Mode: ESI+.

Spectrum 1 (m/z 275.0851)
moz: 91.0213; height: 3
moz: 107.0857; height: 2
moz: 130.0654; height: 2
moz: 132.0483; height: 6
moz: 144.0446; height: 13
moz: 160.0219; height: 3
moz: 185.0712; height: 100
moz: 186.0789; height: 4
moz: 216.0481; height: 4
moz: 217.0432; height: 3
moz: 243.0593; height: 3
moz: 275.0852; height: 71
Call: Formula candidates: C14H15N2O2S+ (91% of fragment height). Assuming C14H15N2O2S+: main product ions: 216.0481 C12H10NOS+, 185.0712 C11H9N2O+, 144.0446 C9H6NO+, 132.0483 C5H10NOS+. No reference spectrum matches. RT = 9.4 min

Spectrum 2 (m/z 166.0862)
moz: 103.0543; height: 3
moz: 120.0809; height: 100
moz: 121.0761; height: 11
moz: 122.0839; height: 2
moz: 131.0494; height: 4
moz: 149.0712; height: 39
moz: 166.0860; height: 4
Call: [M+H]+ of C9H11NO2, probably Phenylalanine, NC(Cc1ccccc1)C(=O)O. RT = 2.4 min.
Peak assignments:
120.0809 C8H10N+ phenylalanine immonium
166.0860 C9H12NO2+ (precursor)
Ranked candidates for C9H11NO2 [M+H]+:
Phenylalanine, NC(Cc1ccccc1)C(=O)O: 0.87
not listed: 0.13

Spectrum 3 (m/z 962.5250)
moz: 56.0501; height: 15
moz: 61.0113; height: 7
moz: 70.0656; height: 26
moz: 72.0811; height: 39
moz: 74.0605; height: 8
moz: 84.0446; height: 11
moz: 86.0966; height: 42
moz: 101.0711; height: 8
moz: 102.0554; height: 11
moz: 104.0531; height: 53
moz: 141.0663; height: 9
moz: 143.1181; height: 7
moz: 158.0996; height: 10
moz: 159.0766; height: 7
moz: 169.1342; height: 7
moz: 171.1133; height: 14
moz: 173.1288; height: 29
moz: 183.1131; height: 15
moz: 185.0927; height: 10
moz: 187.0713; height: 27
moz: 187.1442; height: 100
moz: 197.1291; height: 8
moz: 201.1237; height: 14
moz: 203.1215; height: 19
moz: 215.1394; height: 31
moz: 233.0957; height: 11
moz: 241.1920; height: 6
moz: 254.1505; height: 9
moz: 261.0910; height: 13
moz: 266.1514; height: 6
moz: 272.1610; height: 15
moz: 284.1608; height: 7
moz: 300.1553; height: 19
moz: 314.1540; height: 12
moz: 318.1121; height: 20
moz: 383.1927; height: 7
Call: Likely formula C42H75N9O14S ([M+H]+, ion C42H76N9O14S+). RT = 6.8 min.
Peak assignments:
56.0501 C3H6N+
61.0113 C2H5S+
70.0656 C4H8N+
72.0811 C4H10N+
74.0605 C3H8NO+
84.0446 C4H6NO+
86.0966 C5H12N+
101.0711 C4H9N2O+
102.0554 C4H8NO2+
104.0531 C4H10NS+
141.0663 C6H9N2O2+
143.1181 C7H15N2O+
158.0996 C8H16NS+
159.0766 C6H11N2O3+
169.1342 C9H17N2O+
171.1133 C8H15N2O2+
173.1288 C8H17N2O2+
187.0713 C7H11N2O4+
187.1442 C9H19N2O2+
201.1237 C9H17N2O3+
203.1215 C9H19N2OS+
215.1394 C10H19N2O3+
241.1920 C13H25N2O2+

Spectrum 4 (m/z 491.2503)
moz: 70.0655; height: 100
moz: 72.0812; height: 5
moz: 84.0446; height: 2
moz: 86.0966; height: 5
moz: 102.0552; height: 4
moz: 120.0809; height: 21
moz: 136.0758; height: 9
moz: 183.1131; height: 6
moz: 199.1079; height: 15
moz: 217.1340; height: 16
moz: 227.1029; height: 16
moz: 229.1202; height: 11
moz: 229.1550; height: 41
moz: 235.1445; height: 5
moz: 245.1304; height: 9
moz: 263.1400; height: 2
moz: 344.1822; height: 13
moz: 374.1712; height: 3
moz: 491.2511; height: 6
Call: Tentative composition C24H35N4O7+. This scan alone may not settle the call. RT = 5.3 min.
Peak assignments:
70.0655 C4H8N+
72.0812 C4H10N+
86.0966 C5H12N+
120.0809 C8H10N+
136.0758 C8H10NO+
183.1131 C9H15N2O2+
199.1079 C9H15N2O3+
217.1340 C13H17N2O+
227.1029 C10H15N2O4+
229.1550 C11H21N2O3+
235.1445 C13H19N2O2+
344.1822 C15H26N3O6+
491.2511 C24H35N4O7+ (precursor)

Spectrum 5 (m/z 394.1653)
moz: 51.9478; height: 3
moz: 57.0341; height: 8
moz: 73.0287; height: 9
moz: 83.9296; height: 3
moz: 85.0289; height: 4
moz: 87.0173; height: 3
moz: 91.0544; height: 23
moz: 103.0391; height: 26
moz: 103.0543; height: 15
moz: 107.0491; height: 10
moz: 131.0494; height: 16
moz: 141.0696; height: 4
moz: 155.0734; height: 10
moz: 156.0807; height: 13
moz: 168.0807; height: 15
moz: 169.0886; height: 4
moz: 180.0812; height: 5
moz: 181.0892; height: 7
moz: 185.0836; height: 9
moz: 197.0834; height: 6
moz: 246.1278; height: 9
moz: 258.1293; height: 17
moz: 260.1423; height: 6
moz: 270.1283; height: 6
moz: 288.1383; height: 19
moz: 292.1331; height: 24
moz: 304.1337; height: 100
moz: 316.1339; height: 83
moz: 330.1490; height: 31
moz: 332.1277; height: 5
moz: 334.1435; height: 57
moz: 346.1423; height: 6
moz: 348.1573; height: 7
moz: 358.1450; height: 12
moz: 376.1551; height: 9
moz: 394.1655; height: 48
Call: Likely formula C23H23NO5 ([M+H]+, ion C23H24NO5+). RT = 9.5 min.
Peak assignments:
57.0341 C3H5O+
73.0287 C3H5O2+
91.0544 C7H7+
103.0391 C4H7O3+
103.0543 C8H7+
107.0491 C7H7O+
131.0494 C9H7O+
141.0696 C11H9+
156.0807 C11H10N+
168.0807 C12H10N+
180.0812 C13H10N+
246.1278 C18H16N+
270.1283 C20H16N+
288.1383 C20H18NO+
292.1331 C19H18NO2+
304.1337 C20H18NO2+ (loss of C3H6O3)
316.1339 C21H18NO2+ (loss of C2H6O3)
330.1490 C22H20NO2+ (loss of CH2O2 + H2O)
332.1277 C21H18NO3+ (loss of C2H6O2)
334.1435 C21H20NO3+ (loss of C2H4O2)
358.1450 C23H20NO3+ (loss of 2 H2O)
376.1551 C23H22NO4+ (loss of H2O)
394.1655 C23H24NO5+ (precursor)

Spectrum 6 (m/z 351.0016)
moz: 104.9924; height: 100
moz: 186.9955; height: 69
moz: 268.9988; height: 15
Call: Probably not a sample metabolite as such: salt cluster ion, C8H12O8Na5+. RT = 14.3 min

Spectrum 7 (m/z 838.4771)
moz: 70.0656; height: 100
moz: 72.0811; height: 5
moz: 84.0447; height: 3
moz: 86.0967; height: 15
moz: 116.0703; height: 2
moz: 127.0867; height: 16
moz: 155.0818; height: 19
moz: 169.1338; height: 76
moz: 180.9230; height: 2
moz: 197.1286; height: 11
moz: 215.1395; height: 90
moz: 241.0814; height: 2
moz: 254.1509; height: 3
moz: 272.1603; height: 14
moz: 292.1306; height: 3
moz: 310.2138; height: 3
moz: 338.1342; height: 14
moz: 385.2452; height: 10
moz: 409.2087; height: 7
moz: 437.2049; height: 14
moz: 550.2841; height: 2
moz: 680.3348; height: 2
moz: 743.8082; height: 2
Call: Small ions: 169.1338 C9H17N2O+, 155.0818 C7H11N2O2+, 127.0867 C6H11N2O+, 86.0967 C5H12N+, 70.0656 C4H8N+. Commonly read as 86.0967 (leucine or isoleucine immonium), 70.0656 (proline immonium), though other structures fit. No formula scored well. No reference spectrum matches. RT = 6.9 min

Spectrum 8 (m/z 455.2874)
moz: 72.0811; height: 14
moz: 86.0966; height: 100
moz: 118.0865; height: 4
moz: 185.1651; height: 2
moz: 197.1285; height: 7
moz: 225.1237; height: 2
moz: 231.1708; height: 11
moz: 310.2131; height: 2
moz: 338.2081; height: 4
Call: Likely formula C22H38N4O6 ([M+H]+, ion C22H39N4O6+). RT = 7.5 min.
Peak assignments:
72.0811 C4H10N+
86.0966 C5H12N+
118.0865 C5H12NO2+
197.1285 C10H17N2O2+
231.1708 C11H23N2O3+
338.2081 C17H28N3O4+

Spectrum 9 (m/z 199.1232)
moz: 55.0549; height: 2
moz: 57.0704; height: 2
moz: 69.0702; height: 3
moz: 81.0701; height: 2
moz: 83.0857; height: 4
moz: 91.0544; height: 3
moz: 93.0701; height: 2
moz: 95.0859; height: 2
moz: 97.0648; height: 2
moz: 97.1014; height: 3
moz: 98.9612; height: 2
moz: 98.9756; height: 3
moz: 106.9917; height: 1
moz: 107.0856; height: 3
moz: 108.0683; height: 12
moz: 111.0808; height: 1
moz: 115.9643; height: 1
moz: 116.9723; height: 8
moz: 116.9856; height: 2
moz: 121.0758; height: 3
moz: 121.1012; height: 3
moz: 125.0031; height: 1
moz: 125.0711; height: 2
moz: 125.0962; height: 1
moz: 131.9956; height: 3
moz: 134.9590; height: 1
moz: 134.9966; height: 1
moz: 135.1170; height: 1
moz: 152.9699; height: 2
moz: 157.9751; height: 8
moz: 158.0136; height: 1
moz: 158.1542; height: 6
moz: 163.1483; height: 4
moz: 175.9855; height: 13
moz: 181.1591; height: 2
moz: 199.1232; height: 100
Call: Precursor loses C6H6 to 121.0758. Small ions: 163.1483 C12H19+, 135.1170 C10H15+, 121.1012 C9H13+, 121.0758 C7H9N2+, 107.0856 C8H11+, 97.1014 C7H13+, 93.0701 C7H9+, 91.0544 C7H7+, 83.0857 C6H11+, 81.0701 C6H9+, 69.0702 C5H9+, 55.0549 C4H7+. Commonly read as 91.0544 (benzyl or tropylium), though other structures fit. No formula scored well. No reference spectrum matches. RT = 9.8 min

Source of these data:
Source given for the study: 818|Bacteroides thetaiotaomicron
Mass spectrometer: Q Exactive
Preparation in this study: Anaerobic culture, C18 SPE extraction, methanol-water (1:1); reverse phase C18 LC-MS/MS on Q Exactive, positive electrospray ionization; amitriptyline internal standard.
Time: 0 h
Treatment: Fries extract
Medium: PSB
Method: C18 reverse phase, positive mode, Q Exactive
Extract: C18 SPE, methanol-water (1:1)
Dataset: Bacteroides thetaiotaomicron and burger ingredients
